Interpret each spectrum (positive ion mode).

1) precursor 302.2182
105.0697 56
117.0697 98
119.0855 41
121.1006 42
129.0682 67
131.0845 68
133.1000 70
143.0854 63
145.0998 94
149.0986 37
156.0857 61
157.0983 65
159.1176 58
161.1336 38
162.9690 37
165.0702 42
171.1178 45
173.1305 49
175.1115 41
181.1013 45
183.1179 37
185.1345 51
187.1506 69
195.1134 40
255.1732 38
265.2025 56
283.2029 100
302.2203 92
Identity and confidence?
Fragments with one fitting formula: 121.1006 C9H13+, 119.0855 C9H11+, 105.0697 C8H9+. Retention 281 s.

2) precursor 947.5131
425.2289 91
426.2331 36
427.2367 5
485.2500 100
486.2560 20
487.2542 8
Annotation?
Ion formula probably C48H72N6NaO12+. Another ion of the same compound would help confirm this. (p = 0.68). Retention 320 s.

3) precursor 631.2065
157.0995 2
159.1187 2
248.1031 2
254.1030 4
276.0062 3
291.9781 3
328.0530 3
329.0579 3
331.0617 3
349.0518 8
350.0500 4
360.0470 3
371.0638 3
372.0412 3
391.0597 3
427.1374 5
471.1139 2
472.1231 3
488.1467 49
489.1501 14
490.1432 9
491.1424 3
505.1036 3
532.1375 13
533.1417 6
534.1376 6 C24H33NNaO5S3+ (loss of C4H7N3)
628.3945 2
631.2038 100 C28H40N4NaO5S3+ precursor
Identity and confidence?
Tentatively CCCCCCCC(=O)SCCC=CC1CC(=O)NCc2nc(cs2)C2=NC(CS2)C(=O)NC(C(C)C)C(=O)O1 or a related isomer (C28H40N4O5S3, [M+Na]+). Class: Peptidomimetics. Another ion of the same compound would help confirm this. (p = 0.50). Retention 363 s.

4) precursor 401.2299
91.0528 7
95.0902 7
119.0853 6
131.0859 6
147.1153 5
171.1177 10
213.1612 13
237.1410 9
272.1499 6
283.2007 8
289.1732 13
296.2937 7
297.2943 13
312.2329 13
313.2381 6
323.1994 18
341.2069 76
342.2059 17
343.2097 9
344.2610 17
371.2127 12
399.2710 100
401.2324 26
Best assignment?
Ion formula probably C22H34NaO5+. Some main peaks are unassigned, so the spectrum may be mixed. Retention 367 s.

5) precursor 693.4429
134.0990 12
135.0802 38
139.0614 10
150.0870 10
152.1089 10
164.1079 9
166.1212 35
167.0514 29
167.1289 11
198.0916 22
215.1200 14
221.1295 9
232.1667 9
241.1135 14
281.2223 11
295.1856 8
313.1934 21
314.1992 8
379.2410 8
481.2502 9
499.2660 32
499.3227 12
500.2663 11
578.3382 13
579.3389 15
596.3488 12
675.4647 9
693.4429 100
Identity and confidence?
Fragments with one fitting formula: 164.1079 C10H14NO+. Retention 375 s.

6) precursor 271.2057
109.0984 6
155.0862 10 C12H11+ (loss of C7H16O)
157.0648 7 C11H9O+ (loss of C8H18)
157.0994 7
158.0721 6
159.1180 7
169.1015 7 C13H13+ (loss of C6H14O)
173.0957 51 C12H13O+ (loss of C7H14)
174.0974 7
181.0991 4
185.1306 4
187.1078 5
195.1084 6
213.1651 10 C16H21+ (loss of C3H6O)
214.1326 6
215.1388 4
229.1590 100 C16H21O+ (loss of C3H6)
230.1610 25
253.1934 6 C19H25+ (loss of H2O)
271.2047 14 C19H27O+ precursor
What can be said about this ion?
Ion C19H27O+, likely [M+H]+ of C19H26O; structure open. (p = 0.72). Retention 423 s.
Possible structures for C19H26O [M+H]+ (probability): CC(C)c1ccc2c(c1)C(=O)C1C(C)(C)CCCC21C, p=0.15 | CC(C)c1ccc2c(c1)CC(=O)C1C(C)CCCC21C (in silico), p=0.04 | not listed, p=0.81

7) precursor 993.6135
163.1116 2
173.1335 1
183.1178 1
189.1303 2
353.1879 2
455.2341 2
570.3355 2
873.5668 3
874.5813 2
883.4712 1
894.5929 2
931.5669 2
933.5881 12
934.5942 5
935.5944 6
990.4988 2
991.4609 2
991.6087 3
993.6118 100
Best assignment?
Precursor loses C2H4O2 to 933.5881. Fragments with one fitting formula: 173.1335 C13H17+. Retention 455 s.

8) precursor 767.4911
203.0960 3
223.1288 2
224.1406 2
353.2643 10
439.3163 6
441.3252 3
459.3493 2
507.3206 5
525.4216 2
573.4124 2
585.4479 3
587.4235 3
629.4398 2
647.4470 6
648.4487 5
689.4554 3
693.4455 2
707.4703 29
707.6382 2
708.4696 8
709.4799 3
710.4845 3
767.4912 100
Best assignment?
Precursor loses C2H4O2 to 707.4703, C6H12O6 to 587.4235. Retention 471 s.

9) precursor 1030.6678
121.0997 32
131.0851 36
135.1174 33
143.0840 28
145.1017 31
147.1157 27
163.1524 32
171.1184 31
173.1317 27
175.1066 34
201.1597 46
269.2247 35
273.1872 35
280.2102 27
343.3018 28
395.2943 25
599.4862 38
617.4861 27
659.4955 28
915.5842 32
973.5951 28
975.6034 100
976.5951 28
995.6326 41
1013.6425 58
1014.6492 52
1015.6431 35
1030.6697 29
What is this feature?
Precursor loses NH3 to 1013.6425, H2O + NH3 to 995.6326. Fragments with one fitting formula: 145.1017 C11H13+, 135.1174 C10H15+, 131.0851 C10H11+. Retention 492 s.

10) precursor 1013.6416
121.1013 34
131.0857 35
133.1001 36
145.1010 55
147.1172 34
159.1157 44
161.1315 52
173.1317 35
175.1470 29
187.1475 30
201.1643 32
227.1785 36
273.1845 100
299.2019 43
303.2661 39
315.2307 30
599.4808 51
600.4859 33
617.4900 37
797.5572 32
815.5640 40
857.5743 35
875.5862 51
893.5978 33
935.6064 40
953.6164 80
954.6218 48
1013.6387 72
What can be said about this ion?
Precursor loses C2H4O2 to 953.6164. Fragments with one fitting formula: 147.1172 C11H15+, 145.1010 C11H13+, 131.0857 C10H11+, 121.1013 C9H13+. Retention 503 s.

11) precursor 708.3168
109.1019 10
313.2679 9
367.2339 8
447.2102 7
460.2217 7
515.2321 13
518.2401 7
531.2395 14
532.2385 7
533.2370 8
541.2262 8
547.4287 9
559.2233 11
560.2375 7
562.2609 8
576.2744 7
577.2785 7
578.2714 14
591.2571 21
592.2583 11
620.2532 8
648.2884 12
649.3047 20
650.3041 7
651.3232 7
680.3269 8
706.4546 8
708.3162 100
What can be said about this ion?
Precursor loses C5H8O4 to 576.2744, C6H10O4 to 562.2609. Fragments with one fitting formula: 109.1019 C8H13+. Retention 541 s.

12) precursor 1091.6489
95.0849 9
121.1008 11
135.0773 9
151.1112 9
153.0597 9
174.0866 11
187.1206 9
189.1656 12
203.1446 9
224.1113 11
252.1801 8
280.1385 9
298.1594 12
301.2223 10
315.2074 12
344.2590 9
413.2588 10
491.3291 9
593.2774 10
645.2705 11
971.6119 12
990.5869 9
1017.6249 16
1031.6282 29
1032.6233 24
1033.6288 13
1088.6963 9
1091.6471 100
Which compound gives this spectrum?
Precursor loses C2H4O2 to 1031.6282. Fragments with one fitting formula: 174.0866 C6H12N3O3+, 121.1008 C9H13+, 95.0849 C7H11+. Retention 563 s.

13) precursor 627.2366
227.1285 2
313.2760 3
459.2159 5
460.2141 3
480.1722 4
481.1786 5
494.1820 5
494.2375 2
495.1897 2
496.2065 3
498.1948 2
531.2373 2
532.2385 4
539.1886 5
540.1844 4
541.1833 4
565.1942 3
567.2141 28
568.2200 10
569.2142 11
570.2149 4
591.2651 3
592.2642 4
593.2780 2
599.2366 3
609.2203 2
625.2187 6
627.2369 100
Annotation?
Precursor loses C2H4O2 to 567.2141, C6H10O4 to 481.1786. Retention 579 s.

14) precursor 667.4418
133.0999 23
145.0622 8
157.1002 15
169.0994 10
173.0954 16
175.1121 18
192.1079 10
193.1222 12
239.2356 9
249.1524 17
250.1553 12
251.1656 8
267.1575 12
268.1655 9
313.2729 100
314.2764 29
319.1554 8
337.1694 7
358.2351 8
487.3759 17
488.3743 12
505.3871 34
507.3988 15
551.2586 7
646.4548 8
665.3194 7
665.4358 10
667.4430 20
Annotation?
Precursor loses C6H10O5 to 505.3871, C6H12O6 to 487.3759. Retention 581 s.

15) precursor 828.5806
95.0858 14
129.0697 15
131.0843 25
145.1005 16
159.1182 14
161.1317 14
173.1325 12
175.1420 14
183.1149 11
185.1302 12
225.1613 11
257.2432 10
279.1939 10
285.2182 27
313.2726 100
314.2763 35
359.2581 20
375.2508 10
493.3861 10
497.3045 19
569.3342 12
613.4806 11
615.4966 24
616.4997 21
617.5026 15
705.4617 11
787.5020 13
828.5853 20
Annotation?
Fragments with one fitting formula: 173.1325 C13H17+, 161.1317 C12H17+, 145.1005 C11H13+, 129.0697 C10H9+, 95.0858 C7H11+. Retention 612 s.

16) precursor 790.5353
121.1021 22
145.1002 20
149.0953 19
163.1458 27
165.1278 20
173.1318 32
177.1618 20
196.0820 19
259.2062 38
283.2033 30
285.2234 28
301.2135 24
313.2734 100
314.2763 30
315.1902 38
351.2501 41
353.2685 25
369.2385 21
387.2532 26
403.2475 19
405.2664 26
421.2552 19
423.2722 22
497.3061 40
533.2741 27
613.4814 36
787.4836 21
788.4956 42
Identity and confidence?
Fragments with one fitting formula: 173.1318 C13H17+, 165.1278 C11H17O+, 121.1021 C9H13+. Retention 614 s.

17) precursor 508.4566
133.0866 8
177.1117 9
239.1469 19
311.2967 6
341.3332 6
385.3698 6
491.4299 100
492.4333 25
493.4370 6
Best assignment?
Precursor loses NH3 to 491.4299. Fragments with one fitting formula: 133.0866 C6H13O3+. Retention 616 s.

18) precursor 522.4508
109.1022 8 C8H13+
119.0852 4 C9H11+
133.1010 5 C10H13+
165.1629 7 C12H21+
166.1668 4
183.1743 7 C12H23O+
189.1628 15 C14H21+
207.1736 9 C14H23O+
224.1996 14 C14H26NO+
225.1799 4
225.2011 7
242.2112 100 C14H28NO2+
243.2147 21
520.4268 6
What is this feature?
Ion formula probably C32H60NO4+. (p = 0.73). Retention 624 s.

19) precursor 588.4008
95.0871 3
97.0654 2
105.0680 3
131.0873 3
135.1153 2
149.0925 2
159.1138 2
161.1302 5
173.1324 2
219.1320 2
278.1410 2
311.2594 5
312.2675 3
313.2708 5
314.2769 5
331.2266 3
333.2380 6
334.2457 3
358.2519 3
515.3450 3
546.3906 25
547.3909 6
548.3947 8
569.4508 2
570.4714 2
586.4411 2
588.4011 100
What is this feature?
Precursor loses C2H2O to 546.3906. Fragments with one fitting formula: 173.1324 C13H17+, 97.0654 C6H9O+. Retention 637 s.

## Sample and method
Source: Cyanobacteria
Mass spectrometer: maXis
Title: Cyanobacteria Plate 32 33 34
Keywords: cyanobacterial extracts
